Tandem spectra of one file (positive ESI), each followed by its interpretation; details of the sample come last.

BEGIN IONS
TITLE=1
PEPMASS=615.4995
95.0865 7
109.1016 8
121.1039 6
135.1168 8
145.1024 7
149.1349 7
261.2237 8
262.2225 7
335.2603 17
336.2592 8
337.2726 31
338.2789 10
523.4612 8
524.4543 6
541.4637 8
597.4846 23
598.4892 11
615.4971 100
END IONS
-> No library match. No confident formula. Low-mass fragments fit 145.1024 C11H13+, 135.1168 C10H15+, 109.1016 C8H13+, 95.0865 C7H11+. It comes off at 624 s.

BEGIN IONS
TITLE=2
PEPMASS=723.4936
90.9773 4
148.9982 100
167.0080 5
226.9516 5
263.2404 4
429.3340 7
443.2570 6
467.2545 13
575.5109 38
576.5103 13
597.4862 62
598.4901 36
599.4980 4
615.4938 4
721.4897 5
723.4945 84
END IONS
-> Tentatively CCCCCC=CCC=CCCCCCCCC(=O)OCC(COP(=O)(O)OCC)OC(=O)CCCCCCCCCCCCCCC or a related isomer (C39H73O8P, [M+Na]+). Estimated probability 0.53. It comes off at 630 s.
Chance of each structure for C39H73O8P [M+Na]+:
- 0.30 1-palmitoyl-2-linoleoyl-glycero-3-phosphoethanol, CCCCCC=CCC=CCCCCCCCC(=O)OC(COC(=O)CCCCCCCCCCCCCCC)COP(=O)(O)OCC
- 0.20 CCCCCC=CCC=CCCCCCCCC(=O)OCC(COP(=O)(O)OCC)OC(=O)CCCCCCCCCCCCCCC
- 0.04 CCCCCC=CCC=CCCCCCCCC(=O)OC(COC(=O)C(C)CCCCCCCCCCCCC)COP(=O)(O)OCC
- 0.46 not listed
Peaks:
- 148.9982 C2H7NaO4P+
- 167.0080 C2H9NaO5P+
- 429.3340 C26H46NaO3+
- 467.2545 C23H41NaO6P+

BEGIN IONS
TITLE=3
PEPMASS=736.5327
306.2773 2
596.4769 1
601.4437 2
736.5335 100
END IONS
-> Ion formula probably C40H75NNaO9+. This scan alone may not settle the call. Estimated probability 0.73. It comes off at 591 s.
Peaks:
- 306.2773 C18H37NNaO+
- 596.4769 C31H66NO9+
- 601.4437 C35H62NaO6+
- 736.5335 precursor

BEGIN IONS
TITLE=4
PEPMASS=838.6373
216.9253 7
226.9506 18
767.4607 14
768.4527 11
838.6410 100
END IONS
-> Composition C46H89NNaO10+; not identified further. This ion alone may not settle the call. It comes off at 680 s.

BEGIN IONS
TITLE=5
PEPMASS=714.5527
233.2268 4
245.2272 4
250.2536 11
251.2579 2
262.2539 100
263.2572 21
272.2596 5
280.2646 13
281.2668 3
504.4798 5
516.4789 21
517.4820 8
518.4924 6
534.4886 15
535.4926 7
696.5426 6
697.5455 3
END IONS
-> A weak lead: HexCer 34:2;O3, C40H75NO9, [M+H]+. Estimated probability 0.53. It comes off at 593 s.
Peaks:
- 233.2268 C17H29+
- 250.2536 C17H32N+
- 262.2539 C18H32N+
- 272.2596 C16H34NO2+
- 280.2646 C18H34NO+
- 504.4798 C33H62NO2+
- 516.4789 C34H62NO2+
- 534.4886 C34H64NO3+
- 696.5426 C40H74NO8+ (H2O lost)

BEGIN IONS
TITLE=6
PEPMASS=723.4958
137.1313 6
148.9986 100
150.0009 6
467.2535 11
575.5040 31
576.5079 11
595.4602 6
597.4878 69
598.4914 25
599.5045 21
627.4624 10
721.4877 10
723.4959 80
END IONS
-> Tentatively CCCCCC=CCC=CCCCCCCCC(=O)OCC(COP(=O)(O)OCC)OC(=O)CCCCCCCCCCCCCCC or a related isomer (C39H73O8P, [M+Na]+). Likely class: Glycerophospholipids. Estimated probability 0.53. It comes off at 598 s.
Chance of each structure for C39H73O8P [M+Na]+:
- 0.30 1-palmitoyl-2-linoleoyl-glycero-3-phosphoethanol, CCCCCC=CCC=CCCCCCCCC(=O)OC(COC(=O)CCCCCCCCCCCCCCC)COP(=O)(O)OCC
- 0.20 CCCCCC=CCC=CCCCCCCCC(=O)OCC(COP(=O)(O)OCC)OC(=O)CCCCCCCCCCCCCCC
- 0.04 CCCCCC=CCC=CCCCCCCCC(=O)OC(COC(=O)C(C)CCCCCCCCCCCCC)COP(=O)(O)OCC
- 0.46 not listed
Peaks:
- 148.9986 C2H7NaO4P+
- 467.2535 C23H41NaO6P+
- 599.5045 C37H68NaO4+
- 723.4959 precursor

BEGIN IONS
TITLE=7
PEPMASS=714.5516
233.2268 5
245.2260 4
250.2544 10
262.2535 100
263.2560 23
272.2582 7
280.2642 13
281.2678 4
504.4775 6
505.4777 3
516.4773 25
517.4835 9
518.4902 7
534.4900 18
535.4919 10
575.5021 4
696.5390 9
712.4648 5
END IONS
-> A weak lead: HexCer 34:2;O3, C40H75NO9, [M+H]+. Estimated probability 0.53. It comes off at 591 s.
Peaks:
- 233.2268 C17H29+
- 250.2544 C17H32N+
- 262.2535 C18H32N+
- 280.2642 C18H34NO+
- 504.4775 C33H62NO2+
- 534.4900 C34H64NO3+
- 535.4919 C38H63O+

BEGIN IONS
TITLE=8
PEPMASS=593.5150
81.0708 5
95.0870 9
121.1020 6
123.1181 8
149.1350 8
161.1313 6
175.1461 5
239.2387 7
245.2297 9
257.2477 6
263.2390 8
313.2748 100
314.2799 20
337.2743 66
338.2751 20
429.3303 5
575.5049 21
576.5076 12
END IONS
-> Ion formula probably C37H69O5+. It comes off at 635 s.
Peaks:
- 81.0708 C6H9+
- 121.1020 C9H13+
- 123.1181 C9H15+
- 239.2387 C16H31O+
- 257.2477 C16H33O2+
- 263.2390 C18H31O+
- 313.2748 C19H37O3+
- 337.2743 C21H37O3+
- 575.5049 C37H67O4+ (H2O lost)

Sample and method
Species: Solanum lycopersicum
MS platform: maXis
Extract: ethanol-water (19:1)
Treatment: fresh
Setting: Grocery store
Material: tomato fruit
Method: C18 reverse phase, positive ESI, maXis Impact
Organic: yes
Strain: cherry tomato
Study: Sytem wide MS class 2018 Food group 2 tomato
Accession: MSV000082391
